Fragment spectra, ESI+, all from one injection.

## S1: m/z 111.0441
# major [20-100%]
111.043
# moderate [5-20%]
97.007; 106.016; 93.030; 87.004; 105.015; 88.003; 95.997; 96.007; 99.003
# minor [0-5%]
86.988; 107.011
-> Tentative composition C6H7O2+. This scan alone may not settle the call. Observed at 39 s.

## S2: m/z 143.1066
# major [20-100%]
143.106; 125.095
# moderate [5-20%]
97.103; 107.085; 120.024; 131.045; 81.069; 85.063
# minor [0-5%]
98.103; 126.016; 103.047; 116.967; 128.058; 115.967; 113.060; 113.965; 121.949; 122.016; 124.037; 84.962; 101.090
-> Neutral losses: H2O to 125.095, 2 H2O to 107.085. C8H15O2+; most likely C8H14O2 as [M+H]+. No structure assigned. This scan alone may not settle the call. Observed at 55 s.
Ranked candidates for C8H14O2 [M+H]+: CCCC1CCCC(=O)O1: 25%; 2-hydroxy-2,5,5-trimethylcyclopentan-1-one, CC1(C)CCC(C)(O)C1=O: 6%; 6,7-dimethyloxepan-2-one, CC1CCCC(=O)OC1C: 6%; something else: 63%

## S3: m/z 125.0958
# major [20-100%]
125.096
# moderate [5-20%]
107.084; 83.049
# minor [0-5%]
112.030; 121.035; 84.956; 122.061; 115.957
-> Neutral losses: C3H6 to 83.049. Ion formula C8H13O+; adduct and structure open. This scan alone may not settle the call. Observed at 57 s.

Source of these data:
Organism: Homo sapiens
Instrument: maXis
This injection: material: feces
Data set: Danone fermentation study
